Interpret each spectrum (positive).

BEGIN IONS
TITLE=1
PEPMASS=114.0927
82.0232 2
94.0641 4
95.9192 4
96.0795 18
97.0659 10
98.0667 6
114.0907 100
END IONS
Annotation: Neutral losses: NH3 to 97.0659. Formula: undetermined. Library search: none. RT 0.9 min.

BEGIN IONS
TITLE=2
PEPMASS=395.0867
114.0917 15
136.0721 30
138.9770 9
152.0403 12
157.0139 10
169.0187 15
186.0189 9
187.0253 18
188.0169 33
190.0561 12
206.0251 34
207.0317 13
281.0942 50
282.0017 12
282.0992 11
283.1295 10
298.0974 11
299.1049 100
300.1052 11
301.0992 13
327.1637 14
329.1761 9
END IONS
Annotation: Fragments with one fitting formula: 114.0917 C6H12NO+. Tentative formulas, best first: C15H20N2NaO7S+, score 0.10. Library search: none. RT 1.0 min.

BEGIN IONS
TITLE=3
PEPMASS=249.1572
98.1138 5
106.0780 5
114.0937 6
114.9744 5
115.9583 11
125.9653 5
128.9635 6
131.0008 6
133.1160 6
133.9637 5
136.0720 100 C6H11NNaO+
137.0780 17
141.0112 5
151.0748 6 C9H11O2+
167.1133 5
172.9841 5
176.9863 5
181.1220 5 C11H17O2+
185.9259 4
189.1598 5
212.9401 5
230.8956 6
END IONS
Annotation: Best ion formula, uncertain: C12H22N2NaO2+. This ion alone may not settle the call. RT 1.3 min.

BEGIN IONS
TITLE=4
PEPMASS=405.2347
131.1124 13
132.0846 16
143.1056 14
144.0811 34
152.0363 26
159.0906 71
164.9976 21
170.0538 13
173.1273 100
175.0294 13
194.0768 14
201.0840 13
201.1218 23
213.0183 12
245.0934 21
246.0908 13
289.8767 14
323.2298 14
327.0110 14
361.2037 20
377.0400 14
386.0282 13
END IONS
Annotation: Fragments with one fitting formula: 159.0906 C10H11N2+, 144.0811 C10H10N+. Often a marker: 159.0906 (tryptophan immonium); isomers are possible. Formula: undetermined. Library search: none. RT 1.4 min.

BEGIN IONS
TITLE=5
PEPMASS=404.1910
89.0424 7
115.0872 12 C5H11N2O+
115.1023 6
129.1000 9
130.0633 25
132.0829 13
143.0818 10 C6H11N2O2+
144.0805 25 C10H10N+
157.0801 7
159.0910 100 C10H11N2+
160.0949 9
187.0825 10 C6H11N4O3+
190.0521 6
198.9503 7
203.0787 9
241.0880 6
245.0901 51
247.8601 6
262.1196 12
272.1388 7 C15H18N3O2+
284.1721 6
354.0578 7
END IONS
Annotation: Best ion formula, uncertain: C19H26N5O5+. RT 2.2 min.
Chance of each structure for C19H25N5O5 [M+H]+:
  CC(NC(=O)C(N)Cc1c[nH]c2ccccc12)C(=O)NC(C)C(=O)NCC(=O)O (in silico), p=0.04
  CC(NC(=O)C(CCC(N)=O)NC(=O)C(N)Cc1c[nH]c2ccccc12)C(=O)O, p=0.03
  CC(N)C(=O)NC(C)C(=O)NC(Cc1c[nH]c2ccccc12)C(=O)NCC(=O)O (in silico), p=0.03
  something else, p=0.90

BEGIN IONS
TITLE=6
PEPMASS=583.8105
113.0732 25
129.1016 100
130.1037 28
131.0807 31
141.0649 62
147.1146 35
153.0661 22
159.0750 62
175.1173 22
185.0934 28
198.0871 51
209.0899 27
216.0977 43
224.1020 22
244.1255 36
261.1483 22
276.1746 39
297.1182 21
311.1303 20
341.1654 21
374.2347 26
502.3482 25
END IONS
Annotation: Fragments with one fitting formula: 141.0649 C6H9N2O2+, 131.0807 C5H11N2O2+. Formula: undetermined. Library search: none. RT 2.3 min.

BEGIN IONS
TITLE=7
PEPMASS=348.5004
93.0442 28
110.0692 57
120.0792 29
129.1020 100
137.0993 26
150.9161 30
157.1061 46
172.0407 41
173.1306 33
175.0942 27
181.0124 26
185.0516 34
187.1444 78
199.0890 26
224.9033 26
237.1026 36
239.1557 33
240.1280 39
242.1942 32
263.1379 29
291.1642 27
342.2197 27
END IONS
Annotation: Fragments with one fitting formula: 129.1020 C6H13N2O+, 93.0442 C5H5N2+. Formula: undetermined. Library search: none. RT 2.3 min.

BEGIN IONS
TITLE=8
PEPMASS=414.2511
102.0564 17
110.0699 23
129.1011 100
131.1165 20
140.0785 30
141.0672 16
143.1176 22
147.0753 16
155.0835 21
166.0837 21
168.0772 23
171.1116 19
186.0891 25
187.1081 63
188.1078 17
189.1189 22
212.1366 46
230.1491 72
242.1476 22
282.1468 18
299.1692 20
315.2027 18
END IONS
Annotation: Fragments with one fitting formula: 147.0753 C5H11N2O3+. Formula: undetermined. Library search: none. RT 2.3 min.

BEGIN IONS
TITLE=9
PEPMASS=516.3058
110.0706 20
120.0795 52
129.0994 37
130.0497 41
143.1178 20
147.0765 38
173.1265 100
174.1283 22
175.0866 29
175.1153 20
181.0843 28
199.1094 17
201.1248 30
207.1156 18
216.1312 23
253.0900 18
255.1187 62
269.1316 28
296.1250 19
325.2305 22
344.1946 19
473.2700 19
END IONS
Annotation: Fragments with one fitting formula: 143.1178 C7H15N2O+, 130.0497 C5H8NO3+, 110.0706 C5H8N3+. Often a marker: 110.0706 (histidine immonium); isomers are possible. Formula: undetermined. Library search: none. RT 2.5 min.

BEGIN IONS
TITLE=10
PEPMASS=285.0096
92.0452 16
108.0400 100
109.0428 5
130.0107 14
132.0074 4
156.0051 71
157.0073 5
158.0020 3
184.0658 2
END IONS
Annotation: Best ion formula, uncertain: C9H9N4O3S2+. RT 2.7 min.

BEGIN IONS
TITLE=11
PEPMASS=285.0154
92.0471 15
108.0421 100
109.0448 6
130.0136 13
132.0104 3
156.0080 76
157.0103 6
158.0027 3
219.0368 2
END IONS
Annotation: Tentative formulas, best first: C10H9N2O6S+, score 0.10. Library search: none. RT 2.7 min.

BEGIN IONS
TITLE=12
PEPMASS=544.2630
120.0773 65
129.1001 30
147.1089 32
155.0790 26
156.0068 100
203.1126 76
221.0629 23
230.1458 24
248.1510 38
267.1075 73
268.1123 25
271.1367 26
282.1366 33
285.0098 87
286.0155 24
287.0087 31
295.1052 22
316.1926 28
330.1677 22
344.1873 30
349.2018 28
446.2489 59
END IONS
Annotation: Formula: undetermined. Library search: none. RT 2.7 min.

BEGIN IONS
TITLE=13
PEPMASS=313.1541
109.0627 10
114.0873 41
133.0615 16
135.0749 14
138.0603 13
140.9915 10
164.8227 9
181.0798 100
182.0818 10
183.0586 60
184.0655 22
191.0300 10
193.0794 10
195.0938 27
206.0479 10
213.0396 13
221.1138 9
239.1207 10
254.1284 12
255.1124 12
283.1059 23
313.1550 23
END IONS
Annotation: Composition C18H21N2O3+; not identified further. This scan alone may not settle the call. Much of the strong signal is not assigned to this ion. RT 2.8 min.

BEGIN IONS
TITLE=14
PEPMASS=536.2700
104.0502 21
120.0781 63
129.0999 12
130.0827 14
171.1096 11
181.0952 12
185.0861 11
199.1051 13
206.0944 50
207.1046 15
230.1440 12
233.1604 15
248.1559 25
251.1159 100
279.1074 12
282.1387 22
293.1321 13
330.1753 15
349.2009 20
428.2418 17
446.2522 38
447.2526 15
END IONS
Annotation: Formula: undetermined. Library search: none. RT 2.8 min.

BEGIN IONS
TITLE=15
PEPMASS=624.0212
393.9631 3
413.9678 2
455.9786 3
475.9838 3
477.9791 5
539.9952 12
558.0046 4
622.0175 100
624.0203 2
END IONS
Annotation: Likely inorganic or metal-containing ion. RT 2.8 min.

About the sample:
Organism: Homo sapiens
Instrument: maXis
Preparation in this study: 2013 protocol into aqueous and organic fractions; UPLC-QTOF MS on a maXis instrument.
Run details: method: organic extract, maXis; material: gastrointestinal mucosal biopsy or stool
Data set: Human dataset
Tags: Human, Gastrointestinal tract
